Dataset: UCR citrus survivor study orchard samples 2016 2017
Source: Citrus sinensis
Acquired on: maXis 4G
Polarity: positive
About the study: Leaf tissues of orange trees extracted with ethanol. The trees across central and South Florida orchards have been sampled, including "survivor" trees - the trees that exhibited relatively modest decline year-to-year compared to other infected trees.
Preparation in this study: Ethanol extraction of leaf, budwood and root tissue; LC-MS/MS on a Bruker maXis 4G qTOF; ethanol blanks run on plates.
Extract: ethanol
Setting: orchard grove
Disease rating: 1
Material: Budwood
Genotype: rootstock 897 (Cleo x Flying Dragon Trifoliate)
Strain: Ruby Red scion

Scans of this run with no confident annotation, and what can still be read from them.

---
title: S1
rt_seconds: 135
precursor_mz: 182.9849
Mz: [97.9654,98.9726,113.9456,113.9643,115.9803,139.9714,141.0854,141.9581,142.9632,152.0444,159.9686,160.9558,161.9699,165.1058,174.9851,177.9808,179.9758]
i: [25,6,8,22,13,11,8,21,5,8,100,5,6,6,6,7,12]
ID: Likely inorganic or metal-containing ion. (p = 0.80)

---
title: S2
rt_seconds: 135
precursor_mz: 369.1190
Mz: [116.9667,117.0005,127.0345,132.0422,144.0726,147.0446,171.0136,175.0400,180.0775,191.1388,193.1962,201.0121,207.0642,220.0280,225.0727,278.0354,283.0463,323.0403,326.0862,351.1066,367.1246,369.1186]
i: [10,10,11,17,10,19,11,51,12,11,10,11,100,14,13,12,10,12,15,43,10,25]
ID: The ion is C17H21O9+. This scan alone may not settle the call. (p = 0.92).
Assigned peaks: 369.1186 = precursor; 351.1066 = C17H19O8+ loss of H2O; 207.0642 = C11H11O4+; 180.0775 = C10H12O3+•; 171.0136 = C3H7O8+; 147.0446 = C9H7O2+

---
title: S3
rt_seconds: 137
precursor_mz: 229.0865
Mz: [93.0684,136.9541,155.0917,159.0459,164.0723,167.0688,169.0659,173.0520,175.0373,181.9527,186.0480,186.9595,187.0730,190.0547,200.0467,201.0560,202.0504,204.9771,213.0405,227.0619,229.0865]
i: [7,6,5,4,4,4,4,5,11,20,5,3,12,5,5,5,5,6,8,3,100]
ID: The ion is C14H13O3+. This scan alone may not settle the call.

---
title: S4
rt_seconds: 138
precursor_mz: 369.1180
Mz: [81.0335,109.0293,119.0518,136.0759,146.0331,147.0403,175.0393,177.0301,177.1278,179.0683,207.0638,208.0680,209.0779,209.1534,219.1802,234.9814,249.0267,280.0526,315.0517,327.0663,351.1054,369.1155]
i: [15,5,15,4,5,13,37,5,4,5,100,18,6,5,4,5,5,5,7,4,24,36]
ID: The ion is C17H21O9+. This scan alone may not settle the call. (p = 0.93).
Assigned peaks: 369.1155 = precursor; 351.1054 = C17H19O8+ loss of H2O; 207.0638 = C11H11O4+; 175.0393 = C10H7O3+; 81.0335 = C5H5O+

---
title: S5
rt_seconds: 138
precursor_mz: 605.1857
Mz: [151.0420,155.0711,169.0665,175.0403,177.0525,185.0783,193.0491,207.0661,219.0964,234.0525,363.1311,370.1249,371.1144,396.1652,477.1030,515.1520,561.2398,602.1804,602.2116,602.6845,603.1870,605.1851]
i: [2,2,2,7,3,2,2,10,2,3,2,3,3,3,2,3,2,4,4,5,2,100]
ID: Ion formula probably C27H34NaO14+. This scan alone may not settle the call.

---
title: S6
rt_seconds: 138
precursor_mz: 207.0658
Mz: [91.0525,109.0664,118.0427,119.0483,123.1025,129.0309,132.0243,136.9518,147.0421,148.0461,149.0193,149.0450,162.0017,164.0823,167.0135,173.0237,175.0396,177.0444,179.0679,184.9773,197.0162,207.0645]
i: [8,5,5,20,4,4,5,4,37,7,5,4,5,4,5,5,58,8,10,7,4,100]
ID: The ion is C11H11O4+. This scan alone may not settle the call.

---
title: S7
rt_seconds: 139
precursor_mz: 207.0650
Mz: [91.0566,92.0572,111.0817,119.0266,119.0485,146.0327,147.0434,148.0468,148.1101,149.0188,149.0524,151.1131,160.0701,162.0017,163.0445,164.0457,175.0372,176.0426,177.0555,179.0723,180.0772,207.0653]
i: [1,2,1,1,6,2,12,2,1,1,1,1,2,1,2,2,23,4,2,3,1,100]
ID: The ion is C11H11O4+. This scan alone may not settle the call.

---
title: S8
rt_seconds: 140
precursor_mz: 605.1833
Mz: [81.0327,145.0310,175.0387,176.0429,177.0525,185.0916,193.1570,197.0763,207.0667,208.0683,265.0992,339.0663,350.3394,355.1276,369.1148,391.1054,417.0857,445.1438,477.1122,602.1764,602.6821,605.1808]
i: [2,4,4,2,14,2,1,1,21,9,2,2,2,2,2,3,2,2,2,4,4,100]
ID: Ion formula probably C27H34NaO14+. This scan alone may not settle the call.

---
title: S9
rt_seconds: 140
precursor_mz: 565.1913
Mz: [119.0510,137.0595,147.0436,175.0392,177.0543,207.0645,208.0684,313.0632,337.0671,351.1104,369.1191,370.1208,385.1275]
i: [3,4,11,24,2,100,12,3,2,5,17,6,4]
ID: Ion formula probably C27H33O13+. (p = 0.64).
Assigned peaks: 207.0645 = C11H11O4+; 175.0392 = C10H7O3+; 147.0436 = C9H7O2+; 137.0595 = C8H9O2+

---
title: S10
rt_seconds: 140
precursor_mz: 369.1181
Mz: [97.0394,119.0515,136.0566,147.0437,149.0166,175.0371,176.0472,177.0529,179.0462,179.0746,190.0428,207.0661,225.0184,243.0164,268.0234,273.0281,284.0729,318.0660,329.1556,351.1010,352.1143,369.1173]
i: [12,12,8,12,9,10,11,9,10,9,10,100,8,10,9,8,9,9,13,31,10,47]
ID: The ion is C17H21O9+.

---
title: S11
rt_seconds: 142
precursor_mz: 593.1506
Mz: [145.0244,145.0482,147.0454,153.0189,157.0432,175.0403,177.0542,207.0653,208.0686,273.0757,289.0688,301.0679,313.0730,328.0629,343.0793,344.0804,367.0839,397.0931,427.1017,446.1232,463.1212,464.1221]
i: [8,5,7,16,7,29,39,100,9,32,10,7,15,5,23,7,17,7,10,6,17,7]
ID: Ion formula probably C27H29O15+. This ion alone may not settle the call. (p = 0.70).
Assigned peaks: 463.1212 = C22H23O11+; 427.1017 = C22H19O9+; 343.0793 = C18H15O7+; 289.0688 = C15H13O6+; 273.0757 = C15H13O5+; 207.0653 = C11H11O4+; 177.0542 = C10H9O3+; 145.0482 = C6H9O4+

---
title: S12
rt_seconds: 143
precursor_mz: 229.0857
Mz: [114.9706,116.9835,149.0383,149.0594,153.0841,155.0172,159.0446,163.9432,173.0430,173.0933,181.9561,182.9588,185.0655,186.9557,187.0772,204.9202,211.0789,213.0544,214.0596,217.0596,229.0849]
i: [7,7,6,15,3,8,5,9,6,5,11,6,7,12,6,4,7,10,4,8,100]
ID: Ion C14H13O3+, likely [M+H]+ of C14H12O3; structure open.

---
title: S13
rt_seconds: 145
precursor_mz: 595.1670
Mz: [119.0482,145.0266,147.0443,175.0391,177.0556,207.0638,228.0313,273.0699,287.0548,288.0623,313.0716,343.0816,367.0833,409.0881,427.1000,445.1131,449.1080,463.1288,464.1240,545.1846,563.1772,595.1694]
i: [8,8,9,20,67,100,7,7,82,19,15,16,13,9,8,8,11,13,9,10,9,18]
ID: Ion formula probably C27H31O15+. (p = 0.68).
Assigned peaks: 595.1694 = precursor; 449.1080 = C21H21O11+; 445.1131 = C22H21O10+; 427.1000 = C22H19O9+; 343.0816 = C18H15O7+; 288.0623 = C15H12O6+•; 287.0548 = C15H11O6+; 207.0638 = C11H11O4+; 175.0391 = C10H7O3+; 147.0443 = C9H7O2+; 119.0482 = C8H7O+
Structure candidates for C27H31O15 [M]+, most likely first: Cyanidin-3-O-rutinoside, CC1OC(OCC2OC(Oc3cc4c(O)cc(O)cc4[o+]c3-c3ccc(O)c(O)c3)C(O)C(O)C2O)C(O)C(O)C1O (26%); not listed (74%)

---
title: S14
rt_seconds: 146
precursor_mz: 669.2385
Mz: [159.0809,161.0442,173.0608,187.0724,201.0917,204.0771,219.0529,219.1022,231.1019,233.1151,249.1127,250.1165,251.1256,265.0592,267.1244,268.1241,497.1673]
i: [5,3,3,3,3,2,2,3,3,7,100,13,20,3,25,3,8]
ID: Ion formula probably C31H41O16+. This scan alone may not settle the call.

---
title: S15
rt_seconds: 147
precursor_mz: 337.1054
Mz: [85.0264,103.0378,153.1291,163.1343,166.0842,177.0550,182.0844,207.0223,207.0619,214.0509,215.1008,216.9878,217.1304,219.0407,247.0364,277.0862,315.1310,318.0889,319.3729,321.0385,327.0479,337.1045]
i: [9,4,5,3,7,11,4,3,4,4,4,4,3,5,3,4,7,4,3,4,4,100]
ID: Ion formula probably C20H17O5+. May be an in-source fragment.

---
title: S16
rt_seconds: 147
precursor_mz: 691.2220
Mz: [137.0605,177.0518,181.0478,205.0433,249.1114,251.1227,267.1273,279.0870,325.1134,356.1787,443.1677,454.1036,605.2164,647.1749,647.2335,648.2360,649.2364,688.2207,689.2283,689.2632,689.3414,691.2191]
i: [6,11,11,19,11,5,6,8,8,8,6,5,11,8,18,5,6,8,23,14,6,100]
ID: Ion formula probably C31H40NaO16+. This scan alone may not settle the call.

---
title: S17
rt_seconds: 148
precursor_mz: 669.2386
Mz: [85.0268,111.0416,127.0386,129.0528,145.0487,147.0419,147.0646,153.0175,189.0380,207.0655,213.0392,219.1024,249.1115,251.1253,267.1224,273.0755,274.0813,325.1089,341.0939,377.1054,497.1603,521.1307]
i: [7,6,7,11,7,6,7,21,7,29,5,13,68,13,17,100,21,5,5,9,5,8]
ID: Ion C31H41O16+, likely [M+H]+ of C31H40O16; structure open. (p = 0.75).
Assigned peaks: 377.1054 = C15H21O11+; 273.0755 = C15H13O5+; 267.1224 = C14H19O5+; 249.1115 = C14H17O4+; 213.0392 = C9H9O6+; 207.0655 = C11H11O4+; 189.0380 = C7H9O6+; 153.0175 = C7H5O4+; 147.0646 = C6H11O4+; 145.0487 = C6H9O4+; 127.0386 = C6H7O3+

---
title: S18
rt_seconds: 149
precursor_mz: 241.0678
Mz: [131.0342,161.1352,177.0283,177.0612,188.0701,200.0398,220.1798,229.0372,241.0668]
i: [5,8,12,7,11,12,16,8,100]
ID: Ion formula probably C9H14NaO6+. This scan alone may not settle the call.

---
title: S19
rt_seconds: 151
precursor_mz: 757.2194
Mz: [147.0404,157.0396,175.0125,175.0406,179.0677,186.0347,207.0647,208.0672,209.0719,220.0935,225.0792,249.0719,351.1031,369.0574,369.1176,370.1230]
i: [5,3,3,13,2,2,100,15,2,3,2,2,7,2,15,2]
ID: The ion is C33H41O20+. This scan alone may not settle the call. (p = 0.92).
Assigned peaks: 369.1176 = C17H21O9+; 207.0647 = C11H11O4+

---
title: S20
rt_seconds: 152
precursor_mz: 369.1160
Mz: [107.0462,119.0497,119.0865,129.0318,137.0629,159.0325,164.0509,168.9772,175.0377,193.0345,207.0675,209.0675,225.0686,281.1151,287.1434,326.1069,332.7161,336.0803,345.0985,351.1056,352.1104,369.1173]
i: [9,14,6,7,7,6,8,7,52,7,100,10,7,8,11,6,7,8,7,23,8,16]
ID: The ion is C17H21O9+. This scan alone may not settle the call. Some main peaks are unassigned, so the spectrum may be mixed.

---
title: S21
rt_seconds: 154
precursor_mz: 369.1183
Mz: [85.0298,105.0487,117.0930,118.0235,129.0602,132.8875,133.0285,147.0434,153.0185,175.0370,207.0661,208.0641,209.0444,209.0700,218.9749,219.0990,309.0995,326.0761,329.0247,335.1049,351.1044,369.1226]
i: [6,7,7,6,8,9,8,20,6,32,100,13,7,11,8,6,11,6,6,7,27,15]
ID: The ion is C17H21O9+.

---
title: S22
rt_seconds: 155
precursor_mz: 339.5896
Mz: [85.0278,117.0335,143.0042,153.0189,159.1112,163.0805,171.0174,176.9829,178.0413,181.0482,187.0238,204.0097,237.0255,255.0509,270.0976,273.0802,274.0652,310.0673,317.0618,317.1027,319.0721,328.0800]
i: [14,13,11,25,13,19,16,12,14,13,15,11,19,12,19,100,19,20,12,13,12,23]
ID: Fragments with one fitting formula: 85.0278 C4H5O2+. No confident formula. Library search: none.
